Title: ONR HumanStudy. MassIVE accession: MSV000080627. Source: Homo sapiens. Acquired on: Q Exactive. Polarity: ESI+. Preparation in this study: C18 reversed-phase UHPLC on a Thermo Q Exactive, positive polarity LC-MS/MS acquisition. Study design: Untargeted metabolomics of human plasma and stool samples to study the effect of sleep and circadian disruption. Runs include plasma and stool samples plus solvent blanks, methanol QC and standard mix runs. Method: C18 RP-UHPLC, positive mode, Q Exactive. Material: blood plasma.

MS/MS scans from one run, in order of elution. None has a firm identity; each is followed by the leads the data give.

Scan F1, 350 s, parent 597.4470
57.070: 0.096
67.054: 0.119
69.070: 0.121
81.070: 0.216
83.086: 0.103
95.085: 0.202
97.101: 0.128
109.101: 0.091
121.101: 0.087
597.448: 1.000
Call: Tentative formulas, best first: C33H61N2O7+ (score 0.20, explains 96%). By mass alone: 121.101 C9H13+, 109.101 C8H13+, 97.101 C7H13+, 95.085 C7H11+, 83.086 C6H11+, 81.070 C6H9+, 69.070 C5H9+, 67.054 C5H7+, 57.070 C4H9+.

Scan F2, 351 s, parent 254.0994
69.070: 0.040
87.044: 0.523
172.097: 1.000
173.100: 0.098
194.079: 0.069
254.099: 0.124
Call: Tentatively 2-[acetyl(2-acetyloxyethyl)amino]ethyl acetate, CC(=O)OCCN(CCOC(C)=O)C(C)=O (C10H17NO5, [M+Na]+). (p = 0.64).
Annotated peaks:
  m/z 69.070 C5H9+ (C5H8NNaO5 lost)
  m/z 87.044 C4H7O2+ (C6H10NNaO3 lost)
  m/z 172.097 C8H14NO3+ (C2H3NaO2 lost)
  m/z 194.079 C8H13NNaO3+ (C2H4O2 lost)
  m/z 254.099 precursor
Structure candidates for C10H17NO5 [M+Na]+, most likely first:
  0.64 2-[acetyl(2-acetyloxyethyl)amino]ethyl acetate, CC(=O)OCCN(CCOC(C)=O)C(C)=O
  0.36 none of these

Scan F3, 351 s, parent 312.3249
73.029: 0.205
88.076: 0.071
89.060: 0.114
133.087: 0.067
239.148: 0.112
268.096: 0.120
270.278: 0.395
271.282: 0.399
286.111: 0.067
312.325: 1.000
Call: Ion formula probably C20H42NO+.

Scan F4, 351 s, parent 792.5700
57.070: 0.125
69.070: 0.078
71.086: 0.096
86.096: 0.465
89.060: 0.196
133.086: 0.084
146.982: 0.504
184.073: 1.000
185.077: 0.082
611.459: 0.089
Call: Probably PC 34:1;O2, C42H82NO10P, as [M+H]+. This scan alone may not settle the call. (p = 0.83).
Annotated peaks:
  m/z 57.070 C4H9+
  m/z 69.070 C5H9+
  m/z 71.086 C5H11+
  m/z 86.096 C5H12N+
  m/z 184.073 C5H15NO4P+

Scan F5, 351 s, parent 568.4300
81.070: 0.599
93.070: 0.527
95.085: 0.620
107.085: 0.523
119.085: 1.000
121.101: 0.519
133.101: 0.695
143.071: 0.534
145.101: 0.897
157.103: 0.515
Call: Tentative formulas, best first: C31H58N3O6+ (score 0.15, explains 90%). By mass alone: 145.101 C11H13+, 143.071 C7H11O3+, 133.101 C10H13+, 121.101 C9H13+, 119.085 C9H11+, 107.085 C8H11+, 95.085 C7H11+, 93.070 C7H9+, 81.070 C6H9+.

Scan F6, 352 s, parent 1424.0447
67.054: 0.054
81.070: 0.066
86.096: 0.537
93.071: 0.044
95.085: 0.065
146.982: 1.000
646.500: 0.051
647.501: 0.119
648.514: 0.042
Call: By mass alone: 95.085 C7H11+, 86.096 C5H12N+, 81.070 C6H9+, 67.054 C5H7+.

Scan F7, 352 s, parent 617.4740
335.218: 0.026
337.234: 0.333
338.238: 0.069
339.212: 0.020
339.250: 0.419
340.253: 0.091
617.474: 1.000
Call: Ion formula probably C36H66NaO6+. (p = 0.68).
Annotated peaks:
  m/z 335.218 C18H32NaO4+
  m/z 337.234 C18H34NaO4+
  m/z 339.250 C18H36NaO4+
  m/z 617.474 precursor

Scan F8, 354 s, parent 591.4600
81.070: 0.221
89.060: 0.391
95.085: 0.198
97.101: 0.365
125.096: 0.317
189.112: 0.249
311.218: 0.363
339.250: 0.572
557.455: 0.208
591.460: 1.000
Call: By mass alone: 97.101 C7H13+, 95.085 C7H11+, 89.060 C4H9O2+, 81.070 C6H9+. Possible markers: 89.060 (polyethylene glycol unit).

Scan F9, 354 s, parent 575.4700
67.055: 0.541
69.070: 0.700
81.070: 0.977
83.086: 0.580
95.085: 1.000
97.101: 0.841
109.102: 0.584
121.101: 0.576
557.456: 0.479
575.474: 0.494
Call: Ion formula probably C36H63O5+. This scan alone may not settle the call. (p = 0.57).
Annotated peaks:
  m/z 67.055 C5H7+
  m/z 69.070 C5H9+
  m/z 81.070 C6H9+
  m/z 83.086 C6H11+
  m/z 95.085 C7H11+
  m/z 97.101 C7H13+
  m/z 121.101 C9H13+
  m/z 557.456 C36H61O4+ (H2O lost)

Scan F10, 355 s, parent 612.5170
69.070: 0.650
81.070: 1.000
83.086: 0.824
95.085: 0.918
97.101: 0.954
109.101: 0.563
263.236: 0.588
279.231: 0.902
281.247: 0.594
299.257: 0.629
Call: Probably FA 36:3;O4, C36H66O6, as [M+NH4]+. (p = 0.80).
Annotated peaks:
  m/z 69.070 C5H9+
  m/z 81.070 C6H9+
  m/z 83.086 C6H11+
  m/z 95.085 C7H11+
  m/z 97.101 C7H13+
  m/z 109.101 C8H13+
  m/z 263.236 C18H31O+
  m/z 279.231 C18H31O2+
  m/z 281.247 C18H33O2+
  m/z 299.257 C18H35O3+

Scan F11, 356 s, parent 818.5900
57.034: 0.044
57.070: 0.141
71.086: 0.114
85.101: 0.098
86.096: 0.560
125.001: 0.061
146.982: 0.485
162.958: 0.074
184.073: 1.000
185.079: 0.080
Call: A weak lead: PC 36:2;O2, C44H84NO10P, [M+H]+. (p = 0.62).
Annotated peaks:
  m/z 57.034 C3H5O+
  m/z 57.070 C4H9+
  m/z 71.086 C5H11+
  m/z 85.101 C6H13+
  m/z 86.096 C5H12N+
  m/z 184.073 C5H15NO4P+

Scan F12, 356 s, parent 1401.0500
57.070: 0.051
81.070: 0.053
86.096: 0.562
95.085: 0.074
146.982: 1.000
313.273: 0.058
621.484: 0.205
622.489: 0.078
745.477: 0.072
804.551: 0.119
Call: By mass alone: 95.085 C7H11+, 86.096 C5H12N+, 81.070 C6H9+, 57.070 C4H9+.

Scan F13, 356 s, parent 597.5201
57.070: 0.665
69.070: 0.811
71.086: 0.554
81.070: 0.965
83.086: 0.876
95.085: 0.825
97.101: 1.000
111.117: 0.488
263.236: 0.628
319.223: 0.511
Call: Tentative formulas, best first: C35H69N2O5+ (score 0.73, explains 96%). If C35H69N2O5+: assigned ions: 319.223 C15H31N2O5+, 263.236 C18H31O+, 111.117 C8H15+, 97.101 C7H13+, 95.085 C7H11+, 83.086 C6H11+, 81.070 C6H9+, 71.086 C5H11+, 69.070 C5H9+, 57.070 C4H9+.

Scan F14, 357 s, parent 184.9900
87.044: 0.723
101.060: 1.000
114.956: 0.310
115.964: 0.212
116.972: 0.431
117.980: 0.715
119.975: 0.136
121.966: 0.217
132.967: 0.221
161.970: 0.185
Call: Reads as inorganic or metal-containing ion. (p = 0.80)

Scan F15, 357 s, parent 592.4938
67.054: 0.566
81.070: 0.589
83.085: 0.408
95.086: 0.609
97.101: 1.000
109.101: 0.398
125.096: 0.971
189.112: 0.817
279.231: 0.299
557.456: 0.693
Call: Ion formula probably C36H66NO5+. This ion alone may not settle the call. (p = 0.76).
Annotated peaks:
  m/z 67.054 C5H7+
  m/z 81.070 C6H9+
  m/z 83.085 C6H11+
  m/z 95.086 C7H11+
  m/z 97.101 C7H13+
  m/z 109.101 C8H13+
  m/z 125.096 C8H13O+
  m/z 189.112 C9H17O4+
  m/z 279.231 C18H31O2+
  m/z 557.456 C36H61O4+ (H2O + NH3 lost)

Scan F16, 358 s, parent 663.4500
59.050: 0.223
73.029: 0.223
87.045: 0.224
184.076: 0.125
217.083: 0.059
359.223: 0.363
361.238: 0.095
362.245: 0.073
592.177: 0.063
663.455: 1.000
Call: Tentative formulas, best first: C37H64N2O6P+ (score 0.10, explains 80%). By mass alone: 87.045 C4H7O2+, 73.029 C3H5O2+, 59.050 C3H7O+.

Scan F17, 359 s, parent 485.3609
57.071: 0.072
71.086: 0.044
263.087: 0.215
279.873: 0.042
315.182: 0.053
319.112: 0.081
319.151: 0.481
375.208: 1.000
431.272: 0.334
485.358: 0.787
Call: The ion is C29H50NaO4+. This ion alone may not settle the call. Much of the strong signal is not assigned to this ion.

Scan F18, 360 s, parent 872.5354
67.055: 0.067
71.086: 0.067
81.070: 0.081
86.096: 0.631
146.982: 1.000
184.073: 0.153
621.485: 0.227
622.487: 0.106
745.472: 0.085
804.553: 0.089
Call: By mass alone: 86.096 C5H12N+, 81.070 C6H9+, 71.086 C5H11+, 67.055 C5H7+.

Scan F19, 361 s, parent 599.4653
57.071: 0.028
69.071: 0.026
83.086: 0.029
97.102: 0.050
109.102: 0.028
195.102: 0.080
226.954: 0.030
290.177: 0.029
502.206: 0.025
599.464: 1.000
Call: Ion formula probably C36H64NaO5+.
Annotated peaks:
  m/z 57.071 C4H9+
  m/z 69.071 C5H9+
  m/z 83.086 C6H11+
  m/z 97.102 C7H13+
  m/z 109.102 C8H13+
  m/z 195.102 C11H15O3+
  m/z 599.464 precursor

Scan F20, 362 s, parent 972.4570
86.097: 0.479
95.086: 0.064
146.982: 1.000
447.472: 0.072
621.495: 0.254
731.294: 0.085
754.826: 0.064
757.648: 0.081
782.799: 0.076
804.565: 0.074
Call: By mass alone: 95.086 C7H11+, 86.097 C5H12N+. Possible markers: 86.097 (leucine or isoleucine immonium).

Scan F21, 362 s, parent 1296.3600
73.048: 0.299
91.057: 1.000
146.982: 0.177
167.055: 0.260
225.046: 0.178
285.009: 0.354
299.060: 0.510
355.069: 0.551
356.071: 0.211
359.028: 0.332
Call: Reads as siloxane background ion. (p = 0.95)

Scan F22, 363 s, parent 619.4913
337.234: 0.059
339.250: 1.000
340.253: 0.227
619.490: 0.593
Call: Ion formula probably C36H68NaO6+. (p = 0.61).
Annotated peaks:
  m/z 337.234 C18H34NaO4+
  m/z 339.250 C18H36NaO4+
  m/z 619.490 precursor

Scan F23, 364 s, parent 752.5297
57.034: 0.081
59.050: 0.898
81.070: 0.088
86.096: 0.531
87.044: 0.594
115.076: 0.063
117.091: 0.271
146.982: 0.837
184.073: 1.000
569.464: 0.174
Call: By mass alone: 115.076 C6H11O2+, 87.044 C4H7O2+, 86.096 C5H12N+, 81.070 C6H9+, 59.050 C3H7O+, 57.034 C3H5O+.

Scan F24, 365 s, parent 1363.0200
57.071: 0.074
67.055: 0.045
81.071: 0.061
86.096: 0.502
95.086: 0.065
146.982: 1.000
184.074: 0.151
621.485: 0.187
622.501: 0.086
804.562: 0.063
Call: By mass alone: 95.086 C7H11+, 86.096 C5H12N+, 81.071 C6H9+, 57.071 C4H9+.

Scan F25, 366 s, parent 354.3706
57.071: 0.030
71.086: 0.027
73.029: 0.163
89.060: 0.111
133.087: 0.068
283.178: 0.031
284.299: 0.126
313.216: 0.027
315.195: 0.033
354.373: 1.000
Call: Ion formula probably C23H48NO+. This scan alone may not settle the call.

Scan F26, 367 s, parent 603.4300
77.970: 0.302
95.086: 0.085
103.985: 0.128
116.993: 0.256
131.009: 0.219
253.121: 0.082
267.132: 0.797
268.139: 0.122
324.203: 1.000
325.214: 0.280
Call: By mass alone: 95.086 C7H11+.

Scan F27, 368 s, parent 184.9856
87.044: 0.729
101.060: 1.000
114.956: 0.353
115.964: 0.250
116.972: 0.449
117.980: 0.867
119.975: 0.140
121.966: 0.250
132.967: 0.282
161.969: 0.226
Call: Reads as inorganic or metal-containing ion. (p = 0.80)

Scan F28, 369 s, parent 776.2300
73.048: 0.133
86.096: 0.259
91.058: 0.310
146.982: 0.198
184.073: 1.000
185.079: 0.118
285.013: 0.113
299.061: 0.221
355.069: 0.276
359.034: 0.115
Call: Reads as siloxane background ion. (p = 0.95)

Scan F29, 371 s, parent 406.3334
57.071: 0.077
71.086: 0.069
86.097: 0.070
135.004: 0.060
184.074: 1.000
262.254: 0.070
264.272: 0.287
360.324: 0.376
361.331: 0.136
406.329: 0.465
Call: By mass alone: 86.097 C5H12N+, 71.086 C5H11+, 57.071 C4H9+.

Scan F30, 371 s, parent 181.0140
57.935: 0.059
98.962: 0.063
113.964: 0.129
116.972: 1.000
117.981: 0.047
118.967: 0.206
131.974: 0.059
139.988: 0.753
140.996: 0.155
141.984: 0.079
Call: Reads as inorganic or metal-containing ion. (p = 0.80)

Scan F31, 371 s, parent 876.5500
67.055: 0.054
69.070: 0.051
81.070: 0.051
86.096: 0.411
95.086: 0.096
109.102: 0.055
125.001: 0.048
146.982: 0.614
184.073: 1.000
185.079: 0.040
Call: By mass alone: 95.086 C7H11+, 86.096 C5H12N+, 81.070 C6H9+, 69.070 C5H9+, 67.055 C5H7+.

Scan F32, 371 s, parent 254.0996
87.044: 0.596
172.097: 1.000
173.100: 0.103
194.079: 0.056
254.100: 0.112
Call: Tentatively 2-[acetyl(2-acetyloxyethyl)amino]ethyl acetate, CC(=O)OCCN(CCOC(C)=O)C(C)=O (C10H17NO5, [M+Na]+). Likely class: Carboxylic acids and derivatives. (p = 0.65).
Annotated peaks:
  m/z 87.044 C4H7O2+ (C6H10NNaO3 lost)
  m/z 172.097 C8H14NO3+ (C2H3NaO2 lost)
  m/z 194.079 C8H13NNaO3+ (C2H4O2 lost)
  m/z 254.100 precursor
Structure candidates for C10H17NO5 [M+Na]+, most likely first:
  0.65 2-[acetyl(2-acetyloxyethyl)amino]ethyl acetate, CC(=O)OCCN(CCOC(C)=O)C(C)=O
  0.35 none of these

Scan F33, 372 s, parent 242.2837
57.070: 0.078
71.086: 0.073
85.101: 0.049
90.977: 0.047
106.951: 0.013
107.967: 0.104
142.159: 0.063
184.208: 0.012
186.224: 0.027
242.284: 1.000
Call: The ion is C16H36N+. Likely class: Organonitrogen compounds. (p = 0.99).
Annotated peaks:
  m/z 57.070 C4H9+ (C12H27N lost)
  m/z 71.086 C5H11+ (C11H25N lost)
  m/z 85.101 C6H13+ (C10H23N lost)
  m/z 142.159 C9H20N+ (C7H16 lost)
  m/z 242.284 precursor

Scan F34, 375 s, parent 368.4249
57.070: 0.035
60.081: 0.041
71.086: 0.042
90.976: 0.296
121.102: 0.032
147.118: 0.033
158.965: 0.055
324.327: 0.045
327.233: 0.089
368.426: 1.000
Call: Ion formula probably C25H54N+. This scan alone may not settle the call.
